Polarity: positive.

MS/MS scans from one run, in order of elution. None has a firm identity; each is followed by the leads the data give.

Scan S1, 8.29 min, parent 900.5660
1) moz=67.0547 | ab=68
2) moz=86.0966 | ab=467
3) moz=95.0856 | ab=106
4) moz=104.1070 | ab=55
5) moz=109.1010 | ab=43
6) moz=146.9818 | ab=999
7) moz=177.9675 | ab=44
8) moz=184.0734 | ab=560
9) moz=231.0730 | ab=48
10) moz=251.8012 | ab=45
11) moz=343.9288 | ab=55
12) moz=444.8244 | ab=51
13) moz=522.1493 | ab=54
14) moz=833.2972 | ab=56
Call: Fragments with one fitting formula: 95.0856 C7H11+, 86.0966 C5H12N+, 67.0547 C5H7+.

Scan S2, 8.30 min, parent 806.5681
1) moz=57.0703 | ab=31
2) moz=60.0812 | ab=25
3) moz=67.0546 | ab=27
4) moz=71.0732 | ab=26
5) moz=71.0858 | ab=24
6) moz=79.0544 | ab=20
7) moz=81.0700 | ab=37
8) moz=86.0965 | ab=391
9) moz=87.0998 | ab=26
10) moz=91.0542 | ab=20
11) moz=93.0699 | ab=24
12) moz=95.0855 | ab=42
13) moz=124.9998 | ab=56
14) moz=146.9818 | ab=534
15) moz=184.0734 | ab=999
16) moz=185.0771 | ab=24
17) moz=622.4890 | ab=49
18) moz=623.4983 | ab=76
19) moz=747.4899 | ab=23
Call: Best ion formula, uncertain: C44H82NNaO8P+. Class: Glycerophospholipids. Estimated probability 0.60.

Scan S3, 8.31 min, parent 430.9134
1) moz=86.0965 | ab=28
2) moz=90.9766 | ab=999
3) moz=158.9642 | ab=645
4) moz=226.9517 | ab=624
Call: Likely salt cluster ion: C6H6O12Na7+. Estimated probability 0.84.

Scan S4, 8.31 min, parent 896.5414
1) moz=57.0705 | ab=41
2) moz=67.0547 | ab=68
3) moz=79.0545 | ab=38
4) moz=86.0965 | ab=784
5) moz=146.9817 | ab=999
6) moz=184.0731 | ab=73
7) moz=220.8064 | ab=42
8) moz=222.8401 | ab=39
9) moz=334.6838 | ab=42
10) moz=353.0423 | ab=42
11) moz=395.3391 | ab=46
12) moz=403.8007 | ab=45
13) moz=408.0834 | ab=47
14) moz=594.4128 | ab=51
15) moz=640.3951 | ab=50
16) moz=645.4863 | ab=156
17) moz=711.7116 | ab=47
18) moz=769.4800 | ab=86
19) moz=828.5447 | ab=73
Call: Fragments with one fitting formula: 86.0965 C5H12N+, 67.0547 C5H7+.

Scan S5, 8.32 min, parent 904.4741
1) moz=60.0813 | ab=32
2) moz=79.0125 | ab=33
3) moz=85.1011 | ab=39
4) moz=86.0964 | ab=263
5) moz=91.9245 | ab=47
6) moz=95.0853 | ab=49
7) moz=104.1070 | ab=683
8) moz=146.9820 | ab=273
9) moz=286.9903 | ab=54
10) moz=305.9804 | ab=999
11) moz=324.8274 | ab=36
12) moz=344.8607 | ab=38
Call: Fragments with one fitting formula: 104.1070 C5H14NO+, 86.0964 C5H12N+. Often a marker: 104.1070 (choline), 86.0964 (leucine or isoleucine immonium); isomers are possible.

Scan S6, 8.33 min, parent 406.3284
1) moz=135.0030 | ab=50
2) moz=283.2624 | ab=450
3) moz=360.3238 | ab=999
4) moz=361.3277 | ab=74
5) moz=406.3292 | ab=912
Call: Best ion formula, uncertain: C23H45NNaO3+. Estimated probability 0.64.

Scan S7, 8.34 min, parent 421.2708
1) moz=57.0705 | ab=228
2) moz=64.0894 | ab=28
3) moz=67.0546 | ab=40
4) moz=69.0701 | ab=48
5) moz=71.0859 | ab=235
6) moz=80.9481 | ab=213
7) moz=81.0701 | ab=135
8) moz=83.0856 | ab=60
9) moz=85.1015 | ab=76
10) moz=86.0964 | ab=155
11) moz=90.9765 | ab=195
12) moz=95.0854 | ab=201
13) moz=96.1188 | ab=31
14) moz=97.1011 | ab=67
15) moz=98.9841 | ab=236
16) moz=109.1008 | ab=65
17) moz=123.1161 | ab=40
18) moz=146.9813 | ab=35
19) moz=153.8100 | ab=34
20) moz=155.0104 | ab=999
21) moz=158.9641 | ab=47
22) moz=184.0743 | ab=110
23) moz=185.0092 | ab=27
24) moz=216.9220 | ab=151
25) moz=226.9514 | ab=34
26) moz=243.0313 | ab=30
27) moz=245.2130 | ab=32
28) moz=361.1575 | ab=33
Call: Fragments with one fitting formula: 95.0854 C7H11+, 71.0859 C5H11+, 57.0705 C4H9+.

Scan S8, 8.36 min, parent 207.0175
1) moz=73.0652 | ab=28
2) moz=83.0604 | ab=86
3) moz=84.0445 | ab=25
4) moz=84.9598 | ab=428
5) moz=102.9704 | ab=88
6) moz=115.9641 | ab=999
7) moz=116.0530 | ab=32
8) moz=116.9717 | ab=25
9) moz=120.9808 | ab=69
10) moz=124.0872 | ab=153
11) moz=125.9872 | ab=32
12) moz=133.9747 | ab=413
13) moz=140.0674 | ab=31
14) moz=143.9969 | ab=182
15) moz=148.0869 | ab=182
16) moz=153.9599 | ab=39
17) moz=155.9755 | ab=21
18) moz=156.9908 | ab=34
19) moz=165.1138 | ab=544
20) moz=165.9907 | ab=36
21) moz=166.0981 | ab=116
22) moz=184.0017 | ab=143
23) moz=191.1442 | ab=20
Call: Reads as inorganic or metal-containing ion. This scan alone may not settle the call. Estimated probability 0.78.

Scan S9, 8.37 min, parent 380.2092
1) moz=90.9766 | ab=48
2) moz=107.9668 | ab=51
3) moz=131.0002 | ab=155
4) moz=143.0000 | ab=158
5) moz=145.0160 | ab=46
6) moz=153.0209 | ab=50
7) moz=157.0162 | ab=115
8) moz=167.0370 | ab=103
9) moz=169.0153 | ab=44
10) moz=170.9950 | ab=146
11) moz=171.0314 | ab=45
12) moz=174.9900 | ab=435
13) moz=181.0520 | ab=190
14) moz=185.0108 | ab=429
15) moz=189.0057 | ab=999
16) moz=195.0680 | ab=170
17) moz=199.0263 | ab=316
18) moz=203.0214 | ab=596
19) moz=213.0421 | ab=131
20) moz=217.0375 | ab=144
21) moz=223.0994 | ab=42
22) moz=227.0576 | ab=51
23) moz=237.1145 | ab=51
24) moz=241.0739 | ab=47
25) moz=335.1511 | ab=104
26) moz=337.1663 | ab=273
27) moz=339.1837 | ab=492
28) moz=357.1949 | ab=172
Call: Reads as metal adduct ion. Estimated probability 0.87.

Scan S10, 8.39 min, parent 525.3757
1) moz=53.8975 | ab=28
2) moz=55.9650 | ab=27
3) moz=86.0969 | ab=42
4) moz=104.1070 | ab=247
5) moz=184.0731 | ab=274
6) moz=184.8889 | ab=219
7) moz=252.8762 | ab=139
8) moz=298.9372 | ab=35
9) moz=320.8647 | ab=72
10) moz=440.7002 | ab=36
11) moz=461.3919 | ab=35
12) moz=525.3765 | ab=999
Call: Fragments with one fitting formula: 104.1070 C5H14NO+, 86.0969 C5H12N+. Often a marker: 104.1070 (choline); isomers are possible.

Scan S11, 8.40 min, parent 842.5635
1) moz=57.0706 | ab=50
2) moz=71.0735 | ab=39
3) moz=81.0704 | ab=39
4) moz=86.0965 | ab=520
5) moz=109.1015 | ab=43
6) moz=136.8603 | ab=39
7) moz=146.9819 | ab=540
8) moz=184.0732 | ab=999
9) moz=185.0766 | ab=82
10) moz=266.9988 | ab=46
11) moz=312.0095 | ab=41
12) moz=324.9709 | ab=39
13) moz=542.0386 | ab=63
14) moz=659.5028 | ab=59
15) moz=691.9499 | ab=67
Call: Best ion formula, uncertain: C47H82NNaO8P+. Class: Glycerophospholipids. Estimated probability 0.84.

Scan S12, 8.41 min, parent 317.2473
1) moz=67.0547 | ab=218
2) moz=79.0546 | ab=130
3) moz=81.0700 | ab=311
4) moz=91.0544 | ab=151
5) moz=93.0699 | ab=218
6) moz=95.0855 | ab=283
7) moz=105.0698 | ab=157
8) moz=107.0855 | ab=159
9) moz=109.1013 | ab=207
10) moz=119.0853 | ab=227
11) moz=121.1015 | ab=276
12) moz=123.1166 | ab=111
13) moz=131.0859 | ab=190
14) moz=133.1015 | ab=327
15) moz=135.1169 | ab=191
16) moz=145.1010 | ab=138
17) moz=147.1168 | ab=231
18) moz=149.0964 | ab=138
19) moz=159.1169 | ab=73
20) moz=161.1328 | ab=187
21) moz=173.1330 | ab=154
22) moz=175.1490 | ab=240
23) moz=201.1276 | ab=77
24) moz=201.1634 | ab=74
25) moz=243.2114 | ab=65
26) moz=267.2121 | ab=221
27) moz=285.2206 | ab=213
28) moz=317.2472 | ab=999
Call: Tentatively the lipid FA 20:5 methyl ester (C21H32O2, [M+H]+). Estimated probability 0.58.

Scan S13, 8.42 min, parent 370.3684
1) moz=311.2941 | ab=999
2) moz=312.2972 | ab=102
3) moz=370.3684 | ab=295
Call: [M]+ of C23H48NO2; probably Choline stearate, CCCCCCCCCCCCCCCCCC(=O)OCC[N+](C)(C)C or a near isomer. Class: Organonitrogen compounds. Estimated probability 0.79.
Chance of each structure for C23H48NO2 [M]+: Choline stearate, CCCCCCCCCCCCCCCCCC(=O)OCC[N+](C)(C)C (0.79); none of these (0.21)

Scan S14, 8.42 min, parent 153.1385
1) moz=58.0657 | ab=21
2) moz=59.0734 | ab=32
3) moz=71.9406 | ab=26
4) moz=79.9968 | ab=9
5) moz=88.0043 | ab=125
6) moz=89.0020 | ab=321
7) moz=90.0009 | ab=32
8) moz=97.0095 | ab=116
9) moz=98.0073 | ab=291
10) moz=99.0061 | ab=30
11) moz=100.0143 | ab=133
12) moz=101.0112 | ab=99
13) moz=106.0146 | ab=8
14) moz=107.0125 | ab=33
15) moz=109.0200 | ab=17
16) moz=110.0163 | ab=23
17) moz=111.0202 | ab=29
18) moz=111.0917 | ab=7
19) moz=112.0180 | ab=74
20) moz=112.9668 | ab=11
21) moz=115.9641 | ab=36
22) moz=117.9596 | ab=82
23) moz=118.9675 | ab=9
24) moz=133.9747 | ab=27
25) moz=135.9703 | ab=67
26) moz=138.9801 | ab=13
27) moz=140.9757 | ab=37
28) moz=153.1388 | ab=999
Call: Best ion formula, uncertain: C9H17N2+. This ion alone may not settle the call.

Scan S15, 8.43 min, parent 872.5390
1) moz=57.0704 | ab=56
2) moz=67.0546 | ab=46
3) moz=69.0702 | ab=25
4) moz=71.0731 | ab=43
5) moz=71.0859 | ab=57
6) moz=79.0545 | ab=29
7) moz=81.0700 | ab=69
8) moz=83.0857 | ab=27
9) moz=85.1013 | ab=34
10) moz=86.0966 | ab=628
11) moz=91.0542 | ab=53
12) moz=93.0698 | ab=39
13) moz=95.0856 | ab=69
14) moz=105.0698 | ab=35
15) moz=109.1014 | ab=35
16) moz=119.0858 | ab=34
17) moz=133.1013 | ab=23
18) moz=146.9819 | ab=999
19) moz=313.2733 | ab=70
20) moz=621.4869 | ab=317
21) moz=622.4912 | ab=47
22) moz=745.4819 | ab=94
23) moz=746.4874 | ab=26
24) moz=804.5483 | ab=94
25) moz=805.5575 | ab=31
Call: Fragments with one fitting formula: 95.0856 C7H11+, 86.0966 C5H12N+, 81.0700 C6H9+.

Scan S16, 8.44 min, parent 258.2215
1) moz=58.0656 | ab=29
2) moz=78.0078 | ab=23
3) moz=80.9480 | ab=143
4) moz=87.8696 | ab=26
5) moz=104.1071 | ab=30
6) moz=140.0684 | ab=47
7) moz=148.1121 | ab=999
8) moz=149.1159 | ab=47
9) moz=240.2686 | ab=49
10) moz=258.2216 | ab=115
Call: C18H28N+; most likely C18H27N as [M+H]+. No structure assigned. This scan alone may not settle the call. Estimated probability 0.77.

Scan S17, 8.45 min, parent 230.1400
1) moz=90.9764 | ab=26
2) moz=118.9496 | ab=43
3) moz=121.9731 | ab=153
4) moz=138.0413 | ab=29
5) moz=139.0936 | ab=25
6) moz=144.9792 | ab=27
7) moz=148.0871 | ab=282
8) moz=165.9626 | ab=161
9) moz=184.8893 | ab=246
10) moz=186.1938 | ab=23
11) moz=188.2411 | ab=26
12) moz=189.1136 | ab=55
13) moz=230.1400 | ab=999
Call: Best ion formula, uncertain: C12H16N5+. This ion alone may not settle the call.

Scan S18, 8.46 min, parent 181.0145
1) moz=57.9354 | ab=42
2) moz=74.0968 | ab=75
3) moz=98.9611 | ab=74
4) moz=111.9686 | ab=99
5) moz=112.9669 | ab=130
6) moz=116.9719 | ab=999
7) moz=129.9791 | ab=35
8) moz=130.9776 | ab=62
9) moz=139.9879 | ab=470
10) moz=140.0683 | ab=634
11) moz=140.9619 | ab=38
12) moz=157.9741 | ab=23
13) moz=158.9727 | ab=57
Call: Reads as inorganic or metal-containing ion. Estimated probability 0.80.

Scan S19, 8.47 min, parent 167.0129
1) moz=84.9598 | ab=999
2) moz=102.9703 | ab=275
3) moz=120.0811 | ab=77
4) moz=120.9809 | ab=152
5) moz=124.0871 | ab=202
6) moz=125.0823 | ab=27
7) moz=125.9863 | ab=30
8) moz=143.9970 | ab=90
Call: Reads as inorganic or metal-containing ion. Estimated probability 0.80.
